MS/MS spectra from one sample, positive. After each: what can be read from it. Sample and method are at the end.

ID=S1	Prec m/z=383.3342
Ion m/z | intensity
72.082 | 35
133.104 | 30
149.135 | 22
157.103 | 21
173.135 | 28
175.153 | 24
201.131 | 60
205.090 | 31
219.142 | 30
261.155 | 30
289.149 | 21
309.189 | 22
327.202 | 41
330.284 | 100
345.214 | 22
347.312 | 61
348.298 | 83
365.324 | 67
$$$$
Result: Neutral losses: H2O to 365.324, H2O + NH3 to 348.298, 2 H2O to 347.312. Small ions: 157.103 C12H13+, 72.082 C4H10N+. RT 4.9 min.

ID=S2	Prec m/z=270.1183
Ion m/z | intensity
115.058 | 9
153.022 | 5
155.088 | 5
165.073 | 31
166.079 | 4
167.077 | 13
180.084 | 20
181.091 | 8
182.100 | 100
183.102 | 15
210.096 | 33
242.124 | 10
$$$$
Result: Ranked ion formulas (unconfirmed): C13H20NO3S+ (score 0.62, explains 91%). If right, neutral C13H19NO3S, [M+H]+. Assuming C13H20NO3S+: fragments: 242.124 C12H20NO2S+, 210.096 C11H16NOS+, 182.100 C10H16NS+, 181.091 C7H17O3S+, 180.084 C10H14NS+, 165.073 C10H13S+, 155.088 C12H11+, 115.058 C6H11S+. Neutral losses: CO to 242.124, C2H4O2 to 210.096. RT 4.9 min.

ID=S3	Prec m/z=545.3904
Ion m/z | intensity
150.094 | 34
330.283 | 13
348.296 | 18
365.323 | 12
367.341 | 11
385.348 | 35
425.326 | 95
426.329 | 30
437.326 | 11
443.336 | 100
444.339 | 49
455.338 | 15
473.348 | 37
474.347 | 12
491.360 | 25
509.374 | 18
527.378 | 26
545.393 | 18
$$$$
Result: Neutral losses: H2O to 527.378, 3 H2O to 491.360, C6H12O6 to 365.323. RT 4.9 min.

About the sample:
Source given for the study: food fermentation metagenome
Acquired on: maXis
Preparation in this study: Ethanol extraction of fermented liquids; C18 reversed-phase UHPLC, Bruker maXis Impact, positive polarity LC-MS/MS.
Setting: beverage
Material: Beer
Method: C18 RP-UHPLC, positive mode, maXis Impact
Extract: ethanol
Food ontology: complex
Project: GFOP - Food - Plate3 fermentedLQ
Repository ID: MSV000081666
